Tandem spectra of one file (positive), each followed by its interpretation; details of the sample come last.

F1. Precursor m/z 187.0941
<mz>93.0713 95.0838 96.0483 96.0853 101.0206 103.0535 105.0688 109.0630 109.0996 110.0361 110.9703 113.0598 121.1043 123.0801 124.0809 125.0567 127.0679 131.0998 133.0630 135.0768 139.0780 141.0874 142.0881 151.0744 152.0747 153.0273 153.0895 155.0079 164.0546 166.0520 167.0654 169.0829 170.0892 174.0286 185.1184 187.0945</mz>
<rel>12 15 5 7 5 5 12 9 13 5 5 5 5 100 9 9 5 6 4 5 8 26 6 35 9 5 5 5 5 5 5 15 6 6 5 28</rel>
<ion>"C7H9+ (loss of C2H6O4)" "C7H11+ (loss of C2H4O4)" "" "" "" "C8H7+ (loss of CH8O4)" "C8H9+ (loss of CH6O4)" "C7H9O+ (loss of C2H6O3)" "C8H13+ (loss of CH2O4)" "" "" "C6H9O2+ (loss of C3H6O2)" "" "C8H11O+ (loss of CH2O2 + H2O)" "" "" "" "" "C9H9O+ (loss of 3 H2O)" "" "" "" "" "C9H11O2+ (loss of 2 H2O)" "" "" "" "" "" "" "" "" "" "" "" "C9H15O4+ (precursor)"</ion>
ID: Tentative composition C9H15O4+. Estimated probability 0.58. RT 143 s.

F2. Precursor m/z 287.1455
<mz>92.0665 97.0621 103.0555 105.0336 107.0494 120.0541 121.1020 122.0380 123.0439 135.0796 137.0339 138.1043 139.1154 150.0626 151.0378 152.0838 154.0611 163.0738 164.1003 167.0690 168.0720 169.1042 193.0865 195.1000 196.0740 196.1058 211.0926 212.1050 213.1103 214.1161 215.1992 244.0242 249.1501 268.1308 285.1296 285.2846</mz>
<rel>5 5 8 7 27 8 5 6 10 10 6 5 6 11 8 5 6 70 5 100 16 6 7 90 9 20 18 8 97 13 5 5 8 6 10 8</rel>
<ion>"" "" "C8H7+" "C7H5O+" "C7H7O+" "" "C9H13+" "" "C7H7O2+" "C9H11O+" "" "" "" "" "C8H7O3+" "" "" "" "" "C9H11O3+" "" "" "C11H13O3+ (loss of C3H10O3)" "C11H15O3+ (loss of C3H8O3)" "" "" "" "" "C11H17O4+ (loss of C3H6O2)" "" "" "" "" "" "" ""</ion>
ID: Tentatively COc1cc(CCCO)cc(OC)c1OC(CO)CO (C14H22O6, [M+H]+). A better scan would help confirm this. Estimated probability 0.53. RT 145 s.
Candidates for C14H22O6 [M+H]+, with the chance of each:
- COc1cc(CCCO)cc(OC)c1OC(CO)CO, p=0.53
- other, p=0.47

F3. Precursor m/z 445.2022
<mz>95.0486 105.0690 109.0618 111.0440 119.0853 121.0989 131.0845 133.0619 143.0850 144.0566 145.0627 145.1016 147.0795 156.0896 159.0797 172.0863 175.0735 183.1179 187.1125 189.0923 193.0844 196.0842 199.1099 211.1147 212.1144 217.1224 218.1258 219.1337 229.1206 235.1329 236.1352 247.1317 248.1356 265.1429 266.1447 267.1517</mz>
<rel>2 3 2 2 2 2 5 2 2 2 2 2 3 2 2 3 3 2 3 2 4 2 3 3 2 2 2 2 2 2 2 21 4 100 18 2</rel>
<ion>"" "" "" "" "" "" "C10H11+" "" "" "" "" "" "" "" "" "" "" "" "" "" "" "" "" "" "" "" "" "" "" "" "" "C15H19O3+" "" "C15H21O4+" "" ""</ion>
ID: [M+H]+ of C21H32O10; a weak lead is dihydrophaseic acid 4-O-glucoside, CC(C=CC1(O)C2(C)COC1(C)CC(OC1OC(CO)C(O)C(O)C1O)C2)=CC(=O)O or something close to it. Estimated probability 0.69. RT 147 s.
Candidates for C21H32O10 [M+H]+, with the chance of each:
- dihydrophaseic acid 4-O-glucoside, CC(C=CC1(O)C2(C)COC1(C)CC(OC1OC(CO)C(O)C(O)C1O)C2)=CC(=O)O, p=0.69
- CC1C2(OC3OC(CO)C(O)C(O)C3O)CC34CC(=O)OC3(CC(O)C4C)C1(C)CO2, p=0.09
- other, p=0.22

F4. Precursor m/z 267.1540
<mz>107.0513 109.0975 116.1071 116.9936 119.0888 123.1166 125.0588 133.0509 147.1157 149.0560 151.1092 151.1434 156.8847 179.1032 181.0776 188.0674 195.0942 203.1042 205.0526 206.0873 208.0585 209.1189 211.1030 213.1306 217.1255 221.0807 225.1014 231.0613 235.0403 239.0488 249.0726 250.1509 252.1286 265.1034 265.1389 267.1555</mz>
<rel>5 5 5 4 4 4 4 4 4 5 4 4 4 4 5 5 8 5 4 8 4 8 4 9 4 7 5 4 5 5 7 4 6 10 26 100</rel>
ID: Tentative composition C13H24NaO4+. A better scan would help confirm this. RT 151 s.

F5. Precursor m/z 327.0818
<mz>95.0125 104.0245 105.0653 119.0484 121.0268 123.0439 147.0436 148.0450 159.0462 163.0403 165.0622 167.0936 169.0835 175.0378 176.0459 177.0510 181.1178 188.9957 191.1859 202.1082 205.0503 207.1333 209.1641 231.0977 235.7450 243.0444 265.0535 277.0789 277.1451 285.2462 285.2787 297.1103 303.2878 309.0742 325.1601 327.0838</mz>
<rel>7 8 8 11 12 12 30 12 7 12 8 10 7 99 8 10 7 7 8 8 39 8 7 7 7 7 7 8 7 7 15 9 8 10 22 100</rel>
<ion>"C5H3O2+" "" "" "C8H7O+" "" "C7H7O2+" "C9H7O2+" "" "" "" "" "" "" "C10H7O3+" "" "C8H10NaO3+" "" "" "" "" "C11H9O4+" "" "" "" "" "" "" "" "" "" "" "" "" "C16H14NaO5+ (loss of H2O)" "" "C16H16NaO6+ (precursor)"</ion>
ID: Tentative composition C16H16NaO6+. A better scan would help confirm this. Estimated probability 0.71. RT 156 s.

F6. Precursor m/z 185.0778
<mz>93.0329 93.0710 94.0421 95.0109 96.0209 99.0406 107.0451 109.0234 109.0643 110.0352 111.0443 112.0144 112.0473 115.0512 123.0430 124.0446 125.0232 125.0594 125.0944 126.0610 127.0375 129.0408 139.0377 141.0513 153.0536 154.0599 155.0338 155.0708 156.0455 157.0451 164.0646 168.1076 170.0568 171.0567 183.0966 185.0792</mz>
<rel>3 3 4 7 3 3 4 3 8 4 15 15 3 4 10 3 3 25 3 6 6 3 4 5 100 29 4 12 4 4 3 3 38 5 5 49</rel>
<ion>"" "" "" "C5H3O2+ (loss of C4H10O2)" "" "" "" "" "C7H9O+ (loss of C2H4O3)" "" "C6H7O2+ (loss of C3H6O2)" "" "" "" "C7H7O2+ (loss of C2H6O2)" "" "" "C7H9O2+ (loss of C2H4O2)" "" "" "C6H7O3+ (loss of C3H6O)" "" "" "" "C8H9O3+ (loss of CH4O)" "" "" "C8H11O3+ (loss of CH2O)" "" "" "" "" "" "" "" "C9H13O4+ (precursor)"</ion>
ID: Likely 3,4,5-Trimethoxyphenol, COc1cc(O)cc(OC)c1OC or a close isomer (C9H12O4, [M+H]+). Estimated probability 0.73. RT 157 s.
Candidates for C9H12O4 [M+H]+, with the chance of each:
- 3,4,5-Trimethoxyphenol, COc1cc(O)cc(OC)c1OC, p=0.32
- 2,4,5-trimethoxyphenol, COc1cc(OC)c(OC)cc1O, p=0.15
- 2,3,5-trimethoxyphenol, COc1cc(O)c(OC)c(OC)c1, p=0.04
- 2,4,6-Trimethoxyphenol, COc1cc(OC)c(O)c(OC)c1, p=0.04
- other, p=0.45

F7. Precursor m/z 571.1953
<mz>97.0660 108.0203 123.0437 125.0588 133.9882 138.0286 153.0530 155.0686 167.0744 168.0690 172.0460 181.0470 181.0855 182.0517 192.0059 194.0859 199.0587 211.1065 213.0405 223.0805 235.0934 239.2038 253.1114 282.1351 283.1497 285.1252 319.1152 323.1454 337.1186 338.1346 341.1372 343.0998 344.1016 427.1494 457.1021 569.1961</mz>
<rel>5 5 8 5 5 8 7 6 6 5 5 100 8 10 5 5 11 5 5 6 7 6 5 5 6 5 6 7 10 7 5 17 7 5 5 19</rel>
<ion>"C6H9O+" "" "C7H7O2+" "C7H9O2+" "" "" "C8H9O3+" "C8H11O3+" "" "" "" "C9H9O4+" "C10H13O3+" "" "" "" "C9H11O5+" "" "C9H9O6+" "C8H15O7+" "C13H15O4+" "" "" "" "" "C21H17O+" "C17H19O6+" "C17H23O6+" "" "" "C20H21O5+" "C15H19O9+" "" "" "" ""</ion>
ID: C26H35O14+; most likely C26H34O14 as [M+H]+. No structure assigned. A better scan would help confirm this. Estimated probability 0.80. RT 157 s.

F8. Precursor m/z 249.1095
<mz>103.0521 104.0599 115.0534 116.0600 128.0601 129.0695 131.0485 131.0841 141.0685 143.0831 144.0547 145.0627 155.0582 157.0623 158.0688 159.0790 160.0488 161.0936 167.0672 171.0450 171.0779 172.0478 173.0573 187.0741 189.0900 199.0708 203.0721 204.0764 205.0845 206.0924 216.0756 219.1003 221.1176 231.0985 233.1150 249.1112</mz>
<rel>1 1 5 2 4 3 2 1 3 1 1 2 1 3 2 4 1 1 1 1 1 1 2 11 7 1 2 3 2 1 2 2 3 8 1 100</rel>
<ion>"C8H7+" "" "C9H7+" "" "" "C10H9+" "C9H7O+" "C10H11+" "C11H9+" "C11H11+" "" "C10H9O+" "" "C11H9O+ (loss of C3H8O3)" "" "C11H11O+ (loss of C3H6O3)" "" "C11H13O+ (loss of C3H4O3)" "" "C11H7O2+ (loss of C3H10O2)" "C12H11O+ (loss of C2H6O3)" "" "C11H9O2+ (loss of C3H8O2)" "C12H11O2+ (loss of C2H6O2)" "C12H13O2+ (loss of C2H4O2)" "" "" "" "C12H13O3+ (loss of C2H4O)" "" "" "C13H15O3+ (loss of CH2O)" "C13H17O3+ (loss of CO)" "C14H15O3+ (loss of H2O)" "" "C14H17O4+ (precursor)"</ion>
ID: Tentative composition C14H17O4+. A better scan would help confirm this. Estimated probability 0.59. RT 160 s.

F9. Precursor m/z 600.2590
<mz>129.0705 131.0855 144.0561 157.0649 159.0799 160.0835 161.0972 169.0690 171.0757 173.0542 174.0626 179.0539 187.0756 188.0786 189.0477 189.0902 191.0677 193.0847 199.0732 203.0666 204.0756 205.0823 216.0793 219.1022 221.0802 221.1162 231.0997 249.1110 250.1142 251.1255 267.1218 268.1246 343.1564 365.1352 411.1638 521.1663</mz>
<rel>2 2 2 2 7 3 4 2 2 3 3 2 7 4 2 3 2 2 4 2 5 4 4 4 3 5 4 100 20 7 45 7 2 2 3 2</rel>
<ion>"" "" "" "" "C11H11O+" "" "" "" "" "" "" "" "C12H11O2+" "" "" "" "" "" "" "" "" "C12H13O3+" "" "" "" "C13H17O3+" "" "C14H17O4+" "" "C14H19O4+" "C14H19O5+" "" "" "" "" ""</ion>
ID: [M+NH4]+ of C28H38O13; a weak lead is Lyoniresinol 9'-glucoside, COc1cc(C2c3c(cc(OC)c(O)c3OC)CC(CO)C2COC2OC(CO)C(O)C(O)C2O)cc(OC)c1O or something close to it. Estimated probability 0.55. RT 160 s.
Candidates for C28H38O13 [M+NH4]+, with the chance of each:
- Lyoniresinol 9'-glucoside, COc1cc(C2c3c(cc(OC)c(O)c3OC)CC(CO)C2COC2OC(CO)C(O)C(O)C2O)cc(OC)c1O, p=0.55
- Lyoniresinol 9-glucoside, COc1cc(C2c3c(cc(OC)c(O)c3OC)CC(COC3OC(CO)C(O)C(O)C3O)C2CO)cc(OC)c1O, p=0.17
- other, p=0.28

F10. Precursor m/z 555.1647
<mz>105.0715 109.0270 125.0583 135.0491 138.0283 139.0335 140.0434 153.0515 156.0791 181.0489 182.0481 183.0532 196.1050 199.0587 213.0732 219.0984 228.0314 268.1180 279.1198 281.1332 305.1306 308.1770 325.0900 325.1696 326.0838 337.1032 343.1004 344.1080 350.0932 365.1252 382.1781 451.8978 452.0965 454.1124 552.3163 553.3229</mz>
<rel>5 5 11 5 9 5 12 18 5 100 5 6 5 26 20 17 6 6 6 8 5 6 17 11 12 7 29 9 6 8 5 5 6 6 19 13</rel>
<ion>"" "C6H5O2+" "C7H9O2+" "" "" "" "" "" "" "C9H9O4+" "" "" "" "C9H11O5+" "C10H13O5+" "C13H15O3+" "" "" "C15H19O5+" "C22H17+" "C24H17+" "" "C15H17O8+" "" "" "" "C15H19O9+" "" "" "" "" "" "" "" "" ""</ion>
ID: Tentative composition C25H31O14+. A better scan would help confirm this. Estimated probability 0.75. RT 161 s.
Candidates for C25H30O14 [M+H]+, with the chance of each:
- COc1cc(C(=O)OC2C(OC3OC=C(C(=O)O)C4CC=C(CO)C34)OC(CO)C(O)C2O)cc(OC)c1O, p=0.10
- other, p=0.90

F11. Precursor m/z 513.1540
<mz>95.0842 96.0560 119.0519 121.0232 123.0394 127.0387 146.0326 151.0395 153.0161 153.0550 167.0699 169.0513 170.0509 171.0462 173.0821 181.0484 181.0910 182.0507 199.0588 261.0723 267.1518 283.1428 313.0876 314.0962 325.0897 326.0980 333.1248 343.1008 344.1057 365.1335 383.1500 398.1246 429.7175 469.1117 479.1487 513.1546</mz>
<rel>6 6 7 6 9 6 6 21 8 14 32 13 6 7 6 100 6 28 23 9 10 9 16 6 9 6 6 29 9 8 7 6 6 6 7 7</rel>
<ion>"C7H11+" "" "" "" "" "C6H7O3+" "" "C8H7O3+" "C7H5O4+" "C8H9O3+" "C9H11O3+" "" "" "" "" "C9H9O4+" "" "" "C9H11O5+" "C14H13O5+" "" "" "C14H17O8+" "" "C15H17O8+" "" "" "C15H19O9+" "" "C22H21O5+" "" "" "" "" "" "C23H29O13+ (precursor)"</ion>
ID: Tentative composition C23H29O13+. A better scan would help confirm this. Estimated probability 0.77. RT 162 s.
Candidates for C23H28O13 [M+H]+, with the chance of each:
- COc1cc(C(=O)OCC2OC(Oc3cc(O)c(OC)c(OC)c3)C(O)C(O)C2O)cc(OC)c1O, p=0.14
- COc1cc(O)cc(OC)c1OC1OC(COC(=O)c2c(OC)cc(O)cc2OC)C(O)C(O)C1O, p=0.09
- COc1cc(C(=O)OCC2OC(Oc3c(OC)cc(O)cc3OC)C(O)C(O)C2O)cc(OC)c1O, p=0.04
- other, p=0.73

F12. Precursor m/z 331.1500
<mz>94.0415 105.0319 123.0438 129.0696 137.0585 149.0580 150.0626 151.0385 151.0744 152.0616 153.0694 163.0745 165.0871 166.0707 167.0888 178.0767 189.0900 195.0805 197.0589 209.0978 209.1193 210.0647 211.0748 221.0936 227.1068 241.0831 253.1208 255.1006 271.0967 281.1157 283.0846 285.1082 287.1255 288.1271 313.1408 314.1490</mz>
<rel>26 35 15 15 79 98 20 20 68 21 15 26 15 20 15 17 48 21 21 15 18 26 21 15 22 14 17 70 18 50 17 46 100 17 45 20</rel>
<ion>"" "C7H5O+" "C7H7O2+" "C10H9+" "C8H9O2+" "C9H9O2+" "" "C8H7O3+" "C9H11O2+" "" "C12H9+" "C10H11O2+" "" "" "C6H15O5+" "" "C12H13O2+" "C14H11O+" "C13H9O2+" "" "" "" "C14H11O2+" "C16H13O+" "C15H15O2+" "C15H13O3+ (loss of C4H10O2)" "C17H17O2+ (loss of C2H6O3)" "C16H15O3+ (loss of C3H8O2)" "C16H15O4+ (loss of C3H8O)" "C18H17O3+ (loss of CH6O2)" "" "C17H17O4+ (loss of C2H6O)" "C17H19O4+ (loss of C2H4O)" "" "C19H21O4+ (loss of H2O)" ""</ion>
ID: Tentative composition C19H23O5+. A better scan would help confirm this. Estimated probability 0.72. RT 168 s.

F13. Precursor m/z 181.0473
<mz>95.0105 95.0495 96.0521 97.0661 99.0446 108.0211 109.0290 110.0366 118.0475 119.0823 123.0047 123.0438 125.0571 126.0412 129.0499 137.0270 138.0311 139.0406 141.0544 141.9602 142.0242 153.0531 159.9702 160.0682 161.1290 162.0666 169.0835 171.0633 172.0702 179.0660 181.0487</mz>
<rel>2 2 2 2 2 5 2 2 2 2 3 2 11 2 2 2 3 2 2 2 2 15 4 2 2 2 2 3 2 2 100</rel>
<ion>"C5H3O2+ (loss of C4H6O2)" "C6H7O+ (loss of C3H2O3)" "" "C6H9O+ (loss of C3O3)" "C5H7O2+ (loss of C4H2O2)" "" "C6H5O2+ (loss of C3H4O2)" "" "" "" "" "C7H7O2+ (loss of C2H2O2)" "C7H9O2+ (loss of C2O2)" "" "" "" "" "" "" "" "" "C8H9O3+ (loss of CO)" "" "" "" "" "" "" "" "" "C9H9O4+ (precursor)"</ion>
ID: Composition C9H9O4+; not identified further. A better scan would help confirm this. Estimated probability 0.91. RT 169 s.
Candidates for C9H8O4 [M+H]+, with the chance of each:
- COc1cc(C=O)cc2c1OCO2, p=0.11
- 6-hydroxy-4-methoxy-1-benzofuran-3-one, COc1cc(O)cc2c1C(=O)CO2, p=0.04
- other, p=0.85

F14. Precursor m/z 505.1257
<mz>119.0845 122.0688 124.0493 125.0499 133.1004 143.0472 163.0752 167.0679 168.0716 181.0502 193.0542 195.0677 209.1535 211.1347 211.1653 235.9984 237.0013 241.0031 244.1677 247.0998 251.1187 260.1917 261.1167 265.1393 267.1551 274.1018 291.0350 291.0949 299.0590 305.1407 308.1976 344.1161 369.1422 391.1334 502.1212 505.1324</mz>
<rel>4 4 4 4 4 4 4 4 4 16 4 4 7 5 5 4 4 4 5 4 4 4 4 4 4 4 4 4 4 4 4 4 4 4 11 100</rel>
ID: Tentative composition C22H26NaO12+. This ion alone may not settle the call. RT 169 s.

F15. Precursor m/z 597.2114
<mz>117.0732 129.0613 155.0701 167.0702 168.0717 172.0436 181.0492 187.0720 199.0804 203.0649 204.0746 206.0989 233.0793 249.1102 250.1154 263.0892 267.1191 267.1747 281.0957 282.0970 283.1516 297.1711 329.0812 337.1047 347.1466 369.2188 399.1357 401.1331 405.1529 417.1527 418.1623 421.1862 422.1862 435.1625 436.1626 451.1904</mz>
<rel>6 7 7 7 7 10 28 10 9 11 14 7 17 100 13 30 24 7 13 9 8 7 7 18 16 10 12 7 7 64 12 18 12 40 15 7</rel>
<ion>"" "" "C8H11O3+" "C9H11O3+" "" "" "C9H9O4+" "" "C6H15O7+" "" "" "" "C13H13O4+" "C14H17O4+" "" "C14H15O5+" "C14H19O5+" "C19H23O+" "C21H13O+" "" "C15H23O5+" "C16H25O5+" "C14H17O9+" "" "C19H23O6+" "" "" "C25H21O5+" "C21H25O8+" "C22H25O8+" "" "C22H29O8+" "" "C22H27O9+" "" "C23H31O9+"</ion>
ID: C28H37O14+; most likely C28H36O14 as [M+H]+. No structure assigned. A better scan would help confirm this. Estimated probability 0.83. RT 170 s.

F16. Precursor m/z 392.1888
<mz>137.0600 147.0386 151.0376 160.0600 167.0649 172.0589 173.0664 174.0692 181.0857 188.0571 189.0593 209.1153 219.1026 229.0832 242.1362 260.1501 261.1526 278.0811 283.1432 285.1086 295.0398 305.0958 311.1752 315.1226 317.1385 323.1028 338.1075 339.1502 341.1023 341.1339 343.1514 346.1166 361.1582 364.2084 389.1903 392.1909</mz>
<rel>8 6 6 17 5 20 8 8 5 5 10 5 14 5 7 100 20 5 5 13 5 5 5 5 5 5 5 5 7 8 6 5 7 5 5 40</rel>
<ion>"C8H9O2+" "C4H7N2O4+" "C8H7O3+" "" "C4H11N2O5+" "" "C5H9N4O3+" "" "C10H13O3+" "" "C5H9N4O4+" "C12H17O3+" "" "" "" "C13H18N5O+" "" "" "C17H19N2O2+" "" "" "" "" "" "" "" "" "" "" "" "" "" "" "" "" "C18H26N5O5+ (precursor)"</ion>
ID: C18H26N5O5+; most likely C18H25N5O5 as [M+H]+. No structure assigned. A better scan would help confirm this. Estimated probability 0.80. RT 170 s.
Candidates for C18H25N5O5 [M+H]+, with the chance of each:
- CCCCCC(O)c1cnc2c3ncn(C4OC(CO)C(O)C4O)c3ncn12 (in silico), p=0.14
- CCCCCC(O)C#Cc1nc(N)c2ncn(C3OC(CO)C(O)C3O)c2n1, p=0.08
- other, p=0.78

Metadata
Sample origin: Homo sapiens
Acquired on: maXis
Run details: material: skin swab
Title: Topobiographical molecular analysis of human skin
